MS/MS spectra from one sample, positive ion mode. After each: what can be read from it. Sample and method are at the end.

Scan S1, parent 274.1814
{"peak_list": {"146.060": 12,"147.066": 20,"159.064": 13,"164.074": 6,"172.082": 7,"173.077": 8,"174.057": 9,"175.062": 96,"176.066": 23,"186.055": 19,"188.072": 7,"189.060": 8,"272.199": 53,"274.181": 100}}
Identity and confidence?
C17H24NO2+; most likely C17H23NO2 as [M+H]+. No structure assigned. Class: Quinolines and derivatives. Elutes at 467 s.
Peaks: 274.181 = C17H24NO2+ (precursor); 188.072 = C11H10NO2+ (loss of C6H14); 146.060 = C9H8NO+
Possible structures for C17H23NO2 [M+H]+ (probability): CCCCCCCc1[nH]c2ccccc2c(=O)c1OC (in silico), p=0.05; 2-heptyl-1-methoxy-4(1H)-quinolinone, CCCCCCCc1cc(=O)c2ccccc2n1OC, p=0.05; 3-hydroxy-2-octyl-1H-quinolin-4-one, CCCCCCCCc1nc2ccccc2c(O)c1O (in silico), p=0.04; none of these, p=0.86

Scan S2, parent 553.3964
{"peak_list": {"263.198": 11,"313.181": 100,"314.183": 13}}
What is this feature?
C30H58NaO5S+; most likely C30H58O5S as [M+Na]+. No structure assigned. Elutes at 460 s.
Possible structures for C30H58O5S [M+Na]+ (probability): Didodecyl 3,3'-sulphinylbispropionate, CCCCCCCCCCCCOC(=O)CC[S+]([O-])CCC(=O)OCCCCCCCCCCCC, p=0.37; none of these, p=0.63

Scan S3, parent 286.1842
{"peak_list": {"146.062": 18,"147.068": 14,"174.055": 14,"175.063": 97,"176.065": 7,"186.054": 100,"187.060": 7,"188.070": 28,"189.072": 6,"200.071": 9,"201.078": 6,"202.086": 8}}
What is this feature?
Reads as calcium adduct ion (CaC15H29NNa+). Elutes at 463 s.

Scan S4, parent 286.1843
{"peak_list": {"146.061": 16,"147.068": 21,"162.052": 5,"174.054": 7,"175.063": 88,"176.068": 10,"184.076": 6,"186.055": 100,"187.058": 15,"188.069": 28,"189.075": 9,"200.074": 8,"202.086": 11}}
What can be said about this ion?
Reads as calcium adduct ion (CaC15H29NNa+). Elutes at 452 s.

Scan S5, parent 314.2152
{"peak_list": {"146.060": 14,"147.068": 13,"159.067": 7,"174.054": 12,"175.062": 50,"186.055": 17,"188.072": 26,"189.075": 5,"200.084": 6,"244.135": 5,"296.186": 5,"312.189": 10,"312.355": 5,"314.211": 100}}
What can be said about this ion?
Likely metal adduct ion. Elutes at 477 s.

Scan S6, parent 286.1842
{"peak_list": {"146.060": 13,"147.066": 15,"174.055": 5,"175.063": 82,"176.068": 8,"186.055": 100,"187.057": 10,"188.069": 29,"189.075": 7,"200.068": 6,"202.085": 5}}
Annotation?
Reads as calcium adduct ion (CaC15H29NNa+). Elutes at 473 s.

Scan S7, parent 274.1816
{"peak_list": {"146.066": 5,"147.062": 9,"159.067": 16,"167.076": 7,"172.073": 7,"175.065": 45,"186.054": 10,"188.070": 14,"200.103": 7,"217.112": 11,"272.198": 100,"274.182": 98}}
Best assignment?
Ion formula probably C17H24NO2+. This scan alone may not settle the call. Elutes at 482 s.

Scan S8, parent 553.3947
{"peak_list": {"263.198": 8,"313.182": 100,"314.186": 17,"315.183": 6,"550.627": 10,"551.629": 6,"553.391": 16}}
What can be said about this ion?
Ion formula probably C30H58NaO5S+. This scan alone may not settle the call. Elutes at 458 s.
Possible structures for C30H58O5S [M+Na]+ (probability): Didodecyl 3,3'-sulphinylbispropionate, CCCCCCCCCCCCOC(=O)CC[S+]([O-])CCC(=O)OCCCCCCCCCCCC, p=0.24; none of these, p=0.76

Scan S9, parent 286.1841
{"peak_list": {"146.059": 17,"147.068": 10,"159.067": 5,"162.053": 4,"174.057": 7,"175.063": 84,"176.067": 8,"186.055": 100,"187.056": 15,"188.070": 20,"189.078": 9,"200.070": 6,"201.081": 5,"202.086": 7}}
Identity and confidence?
Reads as calcium adduct ion (CaC15H29NNa+). Elutes at 475 s.

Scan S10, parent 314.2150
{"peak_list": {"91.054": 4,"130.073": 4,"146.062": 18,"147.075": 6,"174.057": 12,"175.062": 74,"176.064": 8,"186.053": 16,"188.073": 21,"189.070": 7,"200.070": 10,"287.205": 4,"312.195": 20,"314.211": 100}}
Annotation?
Likely metal adduct ion. Elutes at 467 s.

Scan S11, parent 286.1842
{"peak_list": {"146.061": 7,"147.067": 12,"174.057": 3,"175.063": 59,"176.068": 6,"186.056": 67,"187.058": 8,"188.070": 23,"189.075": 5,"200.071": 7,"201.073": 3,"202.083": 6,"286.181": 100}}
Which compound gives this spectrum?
Reads as calcium adduct ion (CaC15H29NNa+). Elutes at 454 s.

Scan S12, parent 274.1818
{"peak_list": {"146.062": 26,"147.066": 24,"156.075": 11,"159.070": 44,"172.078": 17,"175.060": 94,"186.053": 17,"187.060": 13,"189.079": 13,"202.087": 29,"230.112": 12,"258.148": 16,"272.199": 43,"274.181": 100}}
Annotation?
Ion formula probably C17H24NO2+. Much of the strong signal is not assigned to this ion. Elutes at 459 s.

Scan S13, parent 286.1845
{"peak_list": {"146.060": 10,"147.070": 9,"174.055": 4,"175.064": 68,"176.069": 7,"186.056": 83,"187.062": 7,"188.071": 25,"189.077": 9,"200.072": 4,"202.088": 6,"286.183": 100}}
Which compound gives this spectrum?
Reads as calcium adduct ion (CaC15H29NNa+). Elutes at 471 s.

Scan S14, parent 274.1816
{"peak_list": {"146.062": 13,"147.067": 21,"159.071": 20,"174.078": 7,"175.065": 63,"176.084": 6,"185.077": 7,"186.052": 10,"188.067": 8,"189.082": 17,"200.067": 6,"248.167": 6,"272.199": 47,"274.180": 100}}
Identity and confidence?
Ion formula probably C17H24NO2+. This scan alone may not settle the call. Much of the strong signal is not assigned to this ion. Elutes at 469 s.

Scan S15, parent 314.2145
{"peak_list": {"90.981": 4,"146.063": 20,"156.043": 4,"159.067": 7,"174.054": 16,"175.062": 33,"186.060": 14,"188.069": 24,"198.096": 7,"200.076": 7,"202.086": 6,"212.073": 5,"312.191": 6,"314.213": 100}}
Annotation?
C20H28NO2+; most likely C20H27NO2 as [M+H]+. No structure assigned. Class: Quinolines and derivatives. This scan alone may not settle the call. Elutes at 479 s.
Peaks: 314.213 = C20H28NO2+ (precursor); 202.086 = C12H12NO2+; 188.069 = C11H10NO2+; 174.054 = C10H8NO2+; 156.043 = C10H6NO+
Possible structures for C20H27NO2 [M+H]+ (probability): 1-hydroxy-2-[(Z)-undec-4-enyl]quinolin-4-one, CCCCCCC=CCCCc1cc(=O)c2ccccc2n1O, p=0.18; CCCCCCC=CCCCc1[nH]c2ccccc2c(=O)c1O (in silico), p=0.03; none of these, p=0.79

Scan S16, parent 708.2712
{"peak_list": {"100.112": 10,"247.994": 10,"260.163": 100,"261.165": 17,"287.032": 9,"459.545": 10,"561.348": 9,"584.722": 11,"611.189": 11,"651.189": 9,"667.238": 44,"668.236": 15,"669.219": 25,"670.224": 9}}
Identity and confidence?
Ion formula probably C30H46NO18+. Elutes at 474 s.
Peaks: 668.236 = C27H42NO18+ (loss of C3H4); 667.238 = C28H43O18+ (loss of C2H3N); 611.189 = C24H35O18+ (loss of C6H11N); 260.163 = C16H22NO2+; 100.112 = C6H14N+

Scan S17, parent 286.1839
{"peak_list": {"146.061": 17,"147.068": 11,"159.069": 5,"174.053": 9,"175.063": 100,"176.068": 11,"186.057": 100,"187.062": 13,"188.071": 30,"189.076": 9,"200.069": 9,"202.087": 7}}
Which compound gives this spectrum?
Reads as calcium adduct ion (CaC15H29NNa+). Elutes at 481 s.

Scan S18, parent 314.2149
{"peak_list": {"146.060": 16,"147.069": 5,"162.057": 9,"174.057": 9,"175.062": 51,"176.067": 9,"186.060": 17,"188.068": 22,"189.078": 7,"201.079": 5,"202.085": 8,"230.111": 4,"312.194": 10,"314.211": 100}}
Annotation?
Likely metal adduct ion. Elutes at 454 s.

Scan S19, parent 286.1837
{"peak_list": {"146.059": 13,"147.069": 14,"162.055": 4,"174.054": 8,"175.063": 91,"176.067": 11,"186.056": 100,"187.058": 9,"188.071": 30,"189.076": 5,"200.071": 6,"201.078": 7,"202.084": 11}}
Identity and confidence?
Reads as calcium adduct ion (CaC15H29NNa+). Elutes at 465 s.

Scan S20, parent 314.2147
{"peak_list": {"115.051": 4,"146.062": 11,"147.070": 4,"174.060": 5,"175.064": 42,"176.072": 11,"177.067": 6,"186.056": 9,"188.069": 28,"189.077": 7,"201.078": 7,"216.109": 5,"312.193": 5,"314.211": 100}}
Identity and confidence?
Likely metal adduct ion. Elutes at 458 s.

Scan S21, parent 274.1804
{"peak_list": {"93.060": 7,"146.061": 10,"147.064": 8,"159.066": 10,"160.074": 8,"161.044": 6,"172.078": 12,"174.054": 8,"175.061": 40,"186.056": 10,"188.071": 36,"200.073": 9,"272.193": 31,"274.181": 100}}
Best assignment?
C17H24NO2+; most likely C17H23NO2 as [M+H]+. No structure assigned. Elutes at 456 s.
Peaks: 274.181 = C17H24NO2+ (precursor); 188.071 = C11H10NO2+ (loss of C6H14); 174.054 = C10H8NO2+; 160.074 = C10H10NO+; 146.061 = C9H8NO+
Possible structures for C17H23NO2 [M+H]+ (probability): 3-hydroxy-2-octyl-1H-quinolin-4-one, CCCCCCCCc1nc2ccccc2c(O)c1O (in silico), p=0.08; 4-hydroxy-3-octyl-1H-quinolin-2-one, CCCCCCCCc1c(O)c2ccccc2[nH]c1=O, p=0.04; none of these, p=0.88

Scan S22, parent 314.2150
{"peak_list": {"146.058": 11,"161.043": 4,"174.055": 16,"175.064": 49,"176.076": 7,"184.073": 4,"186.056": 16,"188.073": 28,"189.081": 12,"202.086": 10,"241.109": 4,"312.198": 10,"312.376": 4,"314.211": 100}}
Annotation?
Likely metal adduct ion. Elutes at 456 s.

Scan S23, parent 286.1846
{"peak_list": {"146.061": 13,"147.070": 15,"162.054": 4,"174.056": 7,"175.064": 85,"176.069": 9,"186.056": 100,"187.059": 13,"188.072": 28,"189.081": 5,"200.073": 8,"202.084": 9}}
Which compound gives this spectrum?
Reads as calcium adduct ion (CaC15H29NNa+). Elutes at 450 s.

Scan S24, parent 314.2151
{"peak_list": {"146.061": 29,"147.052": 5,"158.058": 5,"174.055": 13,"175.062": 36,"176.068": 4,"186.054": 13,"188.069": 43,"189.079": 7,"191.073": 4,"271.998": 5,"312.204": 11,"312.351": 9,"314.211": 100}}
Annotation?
Likely metal adduct ion. Elutes at 448 s.

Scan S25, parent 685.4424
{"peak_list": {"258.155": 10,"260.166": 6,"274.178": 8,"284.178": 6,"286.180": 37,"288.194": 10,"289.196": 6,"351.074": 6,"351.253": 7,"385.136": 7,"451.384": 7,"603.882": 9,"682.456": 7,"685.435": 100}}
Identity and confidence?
Ion formula probably C42H63NaO4P+. This ion alone may not settle the call. Elutes at 452 s.

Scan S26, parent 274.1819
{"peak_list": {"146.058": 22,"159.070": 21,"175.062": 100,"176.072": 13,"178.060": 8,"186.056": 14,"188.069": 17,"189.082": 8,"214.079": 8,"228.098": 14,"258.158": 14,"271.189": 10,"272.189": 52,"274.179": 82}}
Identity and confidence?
C17H24NO2+; most likely C17H23NO2 as [M+H]+. No structure assigned. Elutes at 448 s.
Peaks: 274.179 = C17H24NO2+ (precursor); 188.069 = C11H10NO2+ (loss of C6H14); 176.072 = C10H10NO2+ (loss of C7H14); 146.058 = C9H8NO+
Possible structures for C17H23NO2 [M+H]+ (probability): 3-hydroxy-2-octyl-1H-quinolin-4-one, CCCCCCCCc1nc2ccccc2c(O)c1O (in silico), p=0.07; 1-hydroxy-2-octylquinolin-4-one, CCCCCCCCc1cc(=O)c2ccccc2n1O, p=0.07; none of these, p=0.86

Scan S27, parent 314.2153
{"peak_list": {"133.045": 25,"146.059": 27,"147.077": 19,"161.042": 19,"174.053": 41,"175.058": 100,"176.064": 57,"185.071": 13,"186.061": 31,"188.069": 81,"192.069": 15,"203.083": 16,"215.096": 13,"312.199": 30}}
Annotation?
Likely metal adduct ion. Elutes at 475 s.

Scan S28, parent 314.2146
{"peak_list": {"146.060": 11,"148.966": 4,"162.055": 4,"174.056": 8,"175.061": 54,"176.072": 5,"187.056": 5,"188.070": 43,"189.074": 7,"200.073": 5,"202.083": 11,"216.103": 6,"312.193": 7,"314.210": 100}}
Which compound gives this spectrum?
Likely metal adduct ion. Elutes at 465 s.

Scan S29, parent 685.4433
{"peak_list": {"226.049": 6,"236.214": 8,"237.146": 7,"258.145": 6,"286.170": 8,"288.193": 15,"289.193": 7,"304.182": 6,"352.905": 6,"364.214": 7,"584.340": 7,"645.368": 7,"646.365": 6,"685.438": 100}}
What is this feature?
Ion formula probably C42H63NaO4P+. This ion alone may not settle the call. Elutes at 450 s.

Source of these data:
Sample origin: Pseudomonas aeruginosa
Mass spectrometer: microTOF LC
Run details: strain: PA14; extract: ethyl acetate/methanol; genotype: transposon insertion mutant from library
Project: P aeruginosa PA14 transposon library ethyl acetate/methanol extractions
Keywords: proteomics
Accession: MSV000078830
